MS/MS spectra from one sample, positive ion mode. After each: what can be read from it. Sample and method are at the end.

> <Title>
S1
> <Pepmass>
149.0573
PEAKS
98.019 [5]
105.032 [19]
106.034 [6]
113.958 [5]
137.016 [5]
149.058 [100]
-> Ion formula probably C7H10NaO2+. Eluted at 1.3 min.

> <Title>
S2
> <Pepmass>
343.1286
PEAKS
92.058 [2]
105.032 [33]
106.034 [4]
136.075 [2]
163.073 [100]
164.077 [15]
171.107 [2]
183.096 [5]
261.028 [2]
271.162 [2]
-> Ion formula probably C13H24N2NaO5S+. The call may need more than this one scan. Eluted at 1.4 min.

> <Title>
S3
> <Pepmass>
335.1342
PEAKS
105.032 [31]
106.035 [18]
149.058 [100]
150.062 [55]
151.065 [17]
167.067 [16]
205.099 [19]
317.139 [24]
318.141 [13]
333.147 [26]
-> Ion formula probably C14H23O9+. Another ion of the same compound would help confirm this. Eluted at 2.4 min.

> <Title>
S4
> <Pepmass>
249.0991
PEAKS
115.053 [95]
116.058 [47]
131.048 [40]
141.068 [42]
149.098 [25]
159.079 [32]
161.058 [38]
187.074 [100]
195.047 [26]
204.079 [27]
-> Ion formula probably C10H17O7+. A better scan would help confirm this. Eluted at 2.7 min.

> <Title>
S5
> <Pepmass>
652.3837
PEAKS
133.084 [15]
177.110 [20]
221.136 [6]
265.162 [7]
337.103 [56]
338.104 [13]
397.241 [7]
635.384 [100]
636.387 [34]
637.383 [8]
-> Ion formula probably C31H58NO13+. The call may need more than this one scan. Eluted at 3.0 min.
Peak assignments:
  397.241 C18H37O9+
  265.162 C12H25O6+
  221.136 C10H21O5+
  177.110 C8H17O4+
  133.084 C6H13O3+

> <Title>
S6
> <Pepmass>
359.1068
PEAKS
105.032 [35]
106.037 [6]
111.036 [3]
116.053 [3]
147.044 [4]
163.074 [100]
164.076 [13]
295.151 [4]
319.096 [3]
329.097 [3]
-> Ion formula probably C13H24N2NaO4S2+. The call may need more than this one scan. Eluted at 3.7 min.

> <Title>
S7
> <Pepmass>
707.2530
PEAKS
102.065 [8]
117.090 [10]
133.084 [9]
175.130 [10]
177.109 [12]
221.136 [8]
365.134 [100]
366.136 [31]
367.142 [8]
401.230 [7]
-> Ion formula probably C32H44NaO16+. A better scan would help confirm this. Eluted at 5.7 min.
Peak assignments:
  221.136 C10H21O5+
  177.109 C8H17O4+
  175.130 C9H19O3+
  133.084 C6H13O3+
  117.090 C6H13O2+

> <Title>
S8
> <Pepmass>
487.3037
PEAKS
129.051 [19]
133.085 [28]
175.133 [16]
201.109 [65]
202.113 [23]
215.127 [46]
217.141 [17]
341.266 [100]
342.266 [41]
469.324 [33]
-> Ion formula probably C24H48KO7+. Another ion of the same compound would help confirm this. Eluted at 7.0 min.

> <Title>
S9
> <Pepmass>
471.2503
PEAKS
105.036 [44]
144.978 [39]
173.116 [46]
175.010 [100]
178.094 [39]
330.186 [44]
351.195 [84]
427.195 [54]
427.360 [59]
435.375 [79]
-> Ion formula probably C29H36NaO4+. Eluted at 7.8 min.

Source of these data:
Organism: Homo sapiens
Acquired on: maXis
Study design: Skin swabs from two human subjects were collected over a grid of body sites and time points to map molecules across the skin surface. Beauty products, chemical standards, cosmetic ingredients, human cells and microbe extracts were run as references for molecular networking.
Material: skin swab
Project: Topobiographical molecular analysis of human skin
